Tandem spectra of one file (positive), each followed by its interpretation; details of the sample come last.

Scan(spectrumId=1, pepmass=170.0975, Mz=[78.0561, 83.0919, 83.8748, 89.9007, 92.0518, 93.0579, 94.0631, 101.0590, 115.0558, 128.0609, 131.9280, 141.0671, 143.0767, 145.0693, 152.0629, 153.0702, 154.0623, 154.0796, 155.0686, 162.0578, 168.0786, 170.0973], RelativeIntensity=[0.05, 0.09, 0.08, 0.07, 0.22, 1.00, 0.07, 0.06, 0.08, 0.11, 0.06, 0.06, 0.06, 0.05, 0.29, 0.07, 0.05, 0.06, 0.06, 0.06, 0.15, 0.45], label=["", "", "", "", "", "", "", "", "C9H7+ loss of C3H5N", "", "", "", "", "", "", "C12H9+ loss of NH3", "", "", "", "", "", "precursor"])
The ion is C12H12N+. A better scan would help confirm this. Confidence 0.98. Eluted at 6.1 min.

Scan(spectrumId=2, pepmass=675.3192, Mz=[155.0704, 156.0737, 173.0805, 217.1103, 218.1143, 675.3199], RelativeIntensity=[0.02, 0.01, 0.01, 0.01, 0.01, 1.00], label=["C8H11O3+", "", "", "", "", "precursor"])
C30H52NaO15+; most likely C30H52O15 as [M+Na]+. No structure assigned. Another ion of the same compound would help confirm this. Confidence 0.75. Eluted at 4.9 min.

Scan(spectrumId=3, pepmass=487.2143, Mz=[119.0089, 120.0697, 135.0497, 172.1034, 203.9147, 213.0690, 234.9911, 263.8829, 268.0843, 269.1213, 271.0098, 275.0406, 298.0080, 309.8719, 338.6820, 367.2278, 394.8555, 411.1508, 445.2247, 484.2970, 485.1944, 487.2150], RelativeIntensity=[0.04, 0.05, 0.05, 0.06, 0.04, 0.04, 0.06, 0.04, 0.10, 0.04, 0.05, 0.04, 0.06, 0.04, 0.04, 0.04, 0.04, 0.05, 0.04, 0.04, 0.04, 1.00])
The ion is C21H36NaO11+. Another ion of the same compound would help confirm this. Eluted at 4.6 min.

Scan(spectrumId=4, pepmass=359.3054, Mz=[87.0582, 98.0005, 105.0348, 106.0650, 107.0679, 108.0686, 121.0770, 123.0916, 124.0756, 124.0946, 124.8683, 128.0767, 142.0867, 153.0892, 159.0951, 171.1154, 173.1143, 177.0938, 191.1158, 264.8108, 342.3083, 359.3052], RelativeIntensity=[0.06, 0.06, 0.08, 0.08, 0.07, 0.49, 0.11, 1.00, 0.11, 0.12, 0.07, 0.06, 0.06, 0.07, 0.07, 0.09, 0.07, 0.07, 0.06, 0.08, 0.07, 0.17], label=["", "", "C7H5O+", "C7H8N+", "", "", "C7H9N2+", "C7H11N2+", "C7H10NO+", "", "", "", "", "", "", "C13H15+", "", "", "", "", "", "precursor"])
C23H39N2O+; most likely C23H38N2O as [M+H]+. No structure assigned. Likely class: Benzene and substituted derivatives. A better scan would help confirm this. Confidence 0.91. Eluted at 7.9 min.

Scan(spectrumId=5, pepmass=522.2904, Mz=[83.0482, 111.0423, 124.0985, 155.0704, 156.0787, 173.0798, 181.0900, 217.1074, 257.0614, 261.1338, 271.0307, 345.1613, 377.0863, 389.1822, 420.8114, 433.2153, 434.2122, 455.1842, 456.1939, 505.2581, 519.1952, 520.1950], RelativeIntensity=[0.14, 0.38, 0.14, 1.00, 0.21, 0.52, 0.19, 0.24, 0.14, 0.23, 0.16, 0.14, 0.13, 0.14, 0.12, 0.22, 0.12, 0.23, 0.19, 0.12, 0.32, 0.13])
Tentative formulas, best first: C24H44NO11+ (73% of fragment height). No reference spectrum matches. Eluted at 4.8 min.

Scan(spectrumId=6, pepmass=887.3872, Mz=[111.0451, 151.0982, 155.0702, 156.0735, 173.0826, 175.0729, 217.1082, 359.0315, 389.1742, 477.2232, 553.1643, 768.3413, 769.3508, 772.3254, 876.3978, 876.8944, 877.4019, 884.3907, 884.8813, 885.3849, 885.8768, 887.3824], RelativeIntensity=[0.09, 0.07, 0.20, 0.05, 0.06, 0.05, 0.05, 0.05, 0.06, 0.05, 0.05, 0.05, 0.05, 0.05, 0.07, 0.10, 0.05, 0.09, 0.13, 0.08, 0.05, 1.00], label=["C6H7O2+", "C6H15O4+", "C8H11O3+", "", "C8H13O4+", "C9H12NaO2+", "C10H17O5+", "", "", "", "", "", "", "", "", "", "", "", "", "", "", "precursor"])
C40H64NaO20+; most likely C40H64O20 as [M+Na]+. No structure assigned. Another ion of the same compound would help confirm this. Confidence 0.73. Eluted at 7.2 min.

Scan(spectrumId=7, pepmass=481.2635, Mz=[101.0589, 109.0644, 111.0444, 129.0560, 133.0862, 137.0582, 155.0708, 156.0736, 173.0809, 181.0874, 199.0952, 217.1075, 261.1325, 262.1359, 479.1978, 479.2811], RelativeIntensity=[0.06, 0.06, 0.11, 0.04, 0.05, 0.07, 1.00, 0.09, 0.52, 0.03, 0.06, 0.23, 0.28, 0.04, 0.09, 0.06], label=["C5H9O2+", "C7H9O+", "C6H7O2+", "", "C6H13O3+", "C8H9O2+", "C8H11O3+", "", "C8H13O4+", "", "C10H15O4+", "C10H17O5+", "C12H21O6+", "", "", ""])
C22H41O11+; most likely C22H40O11 as [M+H]+. No structure assigned. Confidence 0.89. Eluted at 4.1 min.
Chance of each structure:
O=C1CCCCC(=O)OCCOCCOCCOCCOCCOCCOCCOCCO1 as [M+H]+ (in silico): 9%
O=C(CCCCC(=O)OCCOCCOCCOCCO)OCCOCCOCCOCCO as [M+H-H2O]+: 4%
none of these: 87%

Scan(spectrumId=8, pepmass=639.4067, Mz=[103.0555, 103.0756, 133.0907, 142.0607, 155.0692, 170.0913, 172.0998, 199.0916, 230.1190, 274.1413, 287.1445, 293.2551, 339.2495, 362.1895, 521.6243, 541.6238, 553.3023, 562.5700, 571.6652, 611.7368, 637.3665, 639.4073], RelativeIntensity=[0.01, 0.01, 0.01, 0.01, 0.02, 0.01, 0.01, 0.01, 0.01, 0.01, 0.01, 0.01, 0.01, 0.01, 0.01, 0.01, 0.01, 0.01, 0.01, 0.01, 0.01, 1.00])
The ion is C33H60NaO10+. Another ion of the same compound would help confirm this. Eluted at 7.2 min.

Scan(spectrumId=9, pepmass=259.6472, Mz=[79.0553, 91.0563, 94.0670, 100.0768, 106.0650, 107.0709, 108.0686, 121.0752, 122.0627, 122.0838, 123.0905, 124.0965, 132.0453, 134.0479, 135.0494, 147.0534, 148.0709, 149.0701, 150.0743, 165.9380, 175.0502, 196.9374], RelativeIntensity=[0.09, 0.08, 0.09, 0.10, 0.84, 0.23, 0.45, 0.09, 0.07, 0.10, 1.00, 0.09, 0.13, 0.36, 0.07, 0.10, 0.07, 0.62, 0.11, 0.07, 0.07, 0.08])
No confident formula. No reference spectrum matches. Eluted at 4.5 min.

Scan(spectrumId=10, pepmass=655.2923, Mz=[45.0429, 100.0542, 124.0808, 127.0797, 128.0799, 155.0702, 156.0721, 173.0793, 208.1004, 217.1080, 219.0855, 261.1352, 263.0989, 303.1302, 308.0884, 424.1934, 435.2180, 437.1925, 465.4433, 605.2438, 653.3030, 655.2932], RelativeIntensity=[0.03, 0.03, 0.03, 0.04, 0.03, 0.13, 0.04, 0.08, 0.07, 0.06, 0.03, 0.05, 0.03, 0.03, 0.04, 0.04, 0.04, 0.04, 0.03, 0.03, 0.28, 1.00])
The ion is C30H48NaO14+. Another ion of the same compound would help confirm this. Eluted at 5.9 min.

Scan(spectrumId=11, pepmass=183.0805, Mz=[77.0391, 95.0491, 97.9688, 98.9219, 100.0423, 100.9312, 101.9487, 105.0334, 106.0368, 113.9645, 114.0940, 114.9685, 119.9620, 120.9625, 124.0897, 129.0304, 141.9612, 147.0352, 152.0656, 179.0279, 181.0660, 183.0791], RelativeIntensity=[0.15, 0.07, 0.16, 0.06, 0.05, 0.07, 0.26, 1.00, 0.32, 0.06, 0.09, 0.07, 0.09, 0.05, 0.06, 0.09, 0.09, 0.06, 0.07, 0.06, 0.05, 0.05], label=["C6H5+", "C6H7O+ loss of C7H4", "", "", "", "", "", "C7H5O+ loss of C6H6", "", "", "", "", "", "", "", "", "", "", "", "", "", "precursor"])
[M+H]+ of C13H10O; best candidate, uncertain: Benzophenone, O=C(c1ccccc1)c1ccccc1. Likely class: Benzene and substituted derivatives. Confidence 0.57. Eluted at 5.7 min.
Chance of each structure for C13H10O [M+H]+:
Benzophenone, O=C(c1ccccc1)c1ccccc1: 57%
none of these: 43%

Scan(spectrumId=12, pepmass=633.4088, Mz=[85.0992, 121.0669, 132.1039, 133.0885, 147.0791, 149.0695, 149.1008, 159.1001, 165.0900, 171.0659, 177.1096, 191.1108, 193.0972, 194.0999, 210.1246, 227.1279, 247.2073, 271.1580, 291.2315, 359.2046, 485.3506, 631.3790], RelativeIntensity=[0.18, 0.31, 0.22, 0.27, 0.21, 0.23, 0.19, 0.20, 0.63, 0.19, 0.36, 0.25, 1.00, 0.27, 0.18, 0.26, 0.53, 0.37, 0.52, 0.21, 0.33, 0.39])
Fragments with one fitting formula: 132.1039 C6H14NO2+. No confident formula. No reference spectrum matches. Eluted at 7.6 min.

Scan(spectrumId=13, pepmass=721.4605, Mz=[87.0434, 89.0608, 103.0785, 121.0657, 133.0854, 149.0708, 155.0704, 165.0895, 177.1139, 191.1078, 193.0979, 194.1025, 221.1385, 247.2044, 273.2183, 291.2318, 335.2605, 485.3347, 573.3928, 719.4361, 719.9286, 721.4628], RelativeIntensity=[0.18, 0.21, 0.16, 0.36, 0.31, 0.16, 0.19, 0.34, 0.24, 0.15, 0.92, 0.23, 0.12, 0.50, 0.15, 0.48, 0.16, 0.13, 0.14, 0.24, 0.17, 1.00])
Fragments with one fitting formula: 89.0608 C4H9O2+, 87.0434 C4H7O2+. Possible markers: 89.0608 (polyethylene glycol unit). No confident formula. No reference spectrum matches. Eluted at 7.4 min.

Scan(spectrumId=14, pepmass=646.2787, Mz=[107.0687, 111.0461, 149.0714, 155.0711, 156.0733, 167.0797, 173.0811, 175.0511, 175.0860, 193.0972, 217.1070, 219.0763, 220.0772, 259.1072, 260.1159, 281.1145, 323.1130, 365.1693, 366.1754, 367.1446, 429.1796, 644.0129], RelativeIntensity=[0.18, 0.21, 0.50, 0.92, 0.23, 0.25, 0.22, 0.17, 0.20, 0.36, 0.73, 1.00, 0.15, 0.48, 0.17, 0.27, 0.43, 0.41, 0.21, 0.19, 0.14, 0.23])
Fragments with one fitting formula: 111.0461 C6H7O2+, 107.0687 C4H11O3+. No confident formula. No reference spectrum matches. Eluted at 5.3 min.

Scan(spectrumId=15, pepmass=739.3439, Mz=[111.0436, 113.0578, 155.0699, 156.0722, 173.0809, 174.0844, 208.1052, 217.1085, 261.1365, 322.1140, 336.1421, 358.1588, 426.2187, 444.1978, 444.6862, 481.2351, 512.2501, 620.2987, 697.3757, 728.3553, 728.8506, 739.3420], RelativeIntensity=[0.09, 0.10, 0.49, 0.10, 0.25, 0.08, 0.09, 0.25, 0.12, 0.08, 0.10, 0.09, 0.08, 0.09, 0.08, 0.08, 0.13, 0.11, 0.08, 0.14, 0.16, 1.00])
No confident formula. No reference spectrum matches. Eluted at 6.3 min.

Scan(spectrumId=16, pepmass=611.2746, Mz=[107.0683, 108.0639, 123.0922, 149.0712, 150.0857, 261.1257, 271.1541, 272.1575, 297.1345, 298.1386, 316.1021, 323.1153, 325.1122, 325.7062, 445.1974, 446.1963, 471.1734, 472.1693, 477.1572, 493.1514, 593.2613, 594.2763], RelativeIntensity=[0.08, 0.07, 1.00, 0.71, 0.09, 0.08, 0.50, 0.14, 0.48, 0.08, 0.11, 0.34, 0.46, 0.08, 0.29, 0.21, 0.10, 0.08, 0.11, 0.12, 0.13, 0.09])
Mass differences fit H2O to 593.2613. Fragments with one fitting formula: 108.0639 C3H10NO3+. No confident formula. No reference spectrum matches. Eluted at 5.4 min.

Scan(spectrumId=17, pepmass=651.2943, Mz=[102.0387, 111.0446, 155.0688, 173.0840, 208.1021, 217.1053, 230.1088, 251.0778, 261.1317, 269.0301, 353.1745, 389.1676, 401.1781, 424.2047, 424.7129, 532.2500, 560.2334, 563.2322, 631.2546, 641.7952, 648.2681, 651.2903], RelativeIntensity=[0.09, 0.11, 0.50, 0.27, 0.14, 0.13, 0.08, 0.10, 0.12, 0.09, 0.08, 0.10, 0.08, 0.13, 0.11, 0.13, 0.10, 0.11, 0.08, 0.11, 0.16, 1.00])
Mass differences fit C3H9NO2 to 560.2334. No confident formula. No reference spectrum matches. Eluted at 6.4 min.

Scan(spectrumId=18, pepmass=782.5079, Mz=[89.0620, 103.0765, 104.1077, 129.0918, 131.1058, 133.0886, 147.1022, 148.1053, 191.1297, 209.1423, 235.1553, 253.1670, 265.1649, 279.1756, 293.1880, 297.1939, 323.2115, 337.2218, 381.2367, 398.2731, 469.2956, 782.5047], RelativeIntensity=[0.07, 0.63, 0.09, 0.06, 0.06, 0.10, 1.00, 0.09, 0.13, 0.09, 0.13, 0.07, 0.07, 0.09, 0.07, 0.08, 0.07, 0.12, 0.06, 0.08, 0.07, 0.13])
Fragments with one fitting formula: 104.1077 C5H14NO+. No confident formula. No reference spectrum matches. Eluted at 4.4 min.

Scan(spectrumId=19, pepmass=674.3943, Mz=[89.0590, 111.0460, 133.0854, 137.0603, 155.0707, 156.0749, 173.0811, 174.0824, 177.1122, 199.0983, 217.1071, 218.1139, 261.1326, 263.1449, 287.1501, 303.1405, 305.1584, 306.1751, 349.1856, 393.2078, 657.3679, 674.3961], RelativeIntensity=[0.15, 0.16, 0.32, 0.16, 1.00, 0.12, 0.70, 0.11, 0.09, 0.36, 0.50, 0.09, 0.76, 0.10, 0.13, 0.08, 0.34, 0.09, 0.20, 0.16, 0.11, 0.27], label=["C4H9O2+", "C6H7O2+", "C6H13O3+", "C8H9O2+", "C8H11O3+", "", "C8H13O4+", "", "C8H17O4+", "C10H15O4+", "C10H17O5+", "", "C12H21O6+", "C19H19O+", "C14H23O6+", "C21H19O2+", "C14H25O7+", "", "C16H29O8+", "", "C30H57O15+ loss of NH3", "precursor"])
C30H60NO15+; most likely C30H56O15 as [M+NH4]+. No structure assigned. Confidence 0.89. Eluted at 4.3 min.

Scan(spectrumId=20, pepmass=882.4316, Mz=[155.0712, 156.0738, 173.0815, 217.1079, 218.1117, 261.1340, 389.1805, 433.2072, 434.2096, 452.1805, 452.6823, 453.1831, 605.2786, 649.3035, 821.3787, 822.3798, 865.4049, 866.4081, 867.4096, 882.4302], RelativeIntensity=[0.64, 0.04, 0.20, 0.38, 0.04, 0.05, 0.13, 0.25, 0.05, 0.44, 0.19, 0.05, 0.04, 0.05, 0.12, 0.04, 1.00, 0.42, 0.12, 0.11], label=["C8H11O3+", "", "C8H13O4+", "C10H17O5+", "", "C12H21O6+", "C18H29O9+", "C20H33O10+", "", "C18H30NO12+", "", "", "", "C30H49O15+", "C38H61O19+ loss of C2H7NO", "", "C40H65O20+ loss of NH3", "", "", "precursor"])
Best ion formula, uncertain: C40H68NO20+. Confidence 0.87. Eluted at 6.0 min.

Scan(spectrumId=21, pepmass=471.2831, Mz=[123.0807, 124.0839, 147.0552, 175.0503, 193.0615, 194.0636, 297.1230, 315.1342, 316.1375, 371.1957], RelativeIntensity=[0.73, 0.08, 0.03, 0.22, 1.00, 0.11, 0.08, 0.38, 0.07, 0.04], label=["C8H11O+", "", "", "C9H7N2O2+", "C9H9N2O3+", "", "C17H17N2O3+", "C17H19N2O4+", "", ""])
Best ion formula, uncertain: C27H39N2O5+. Confidence 0.52. Eluted at 6.8 min.

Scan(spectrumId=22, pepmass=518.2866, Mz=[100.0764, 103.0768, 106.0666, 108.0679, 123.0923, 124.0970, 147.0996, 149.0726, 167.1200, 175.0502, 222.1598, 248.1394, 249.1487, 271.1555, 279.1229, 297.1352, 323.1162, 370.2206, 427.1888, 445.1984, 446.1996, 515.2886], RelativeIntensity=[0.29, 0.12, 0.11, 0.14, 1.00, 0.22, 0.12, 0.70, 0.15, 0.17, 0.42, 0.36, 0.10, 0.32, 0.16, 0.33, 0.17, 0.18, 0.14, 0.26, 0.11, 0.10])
Fragments with one fitting formula: 167.1200 C9H15N2O+. No confident formula. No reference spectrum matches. Eluted at 4.5 min.

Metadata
Mass spectrometer: maXis
Run type: blank
Method: C18 reversed phase, positive mode, LC-MS/MS, maXis Impact
Data set: Swab background analysis of catchall buccal swabs
Repository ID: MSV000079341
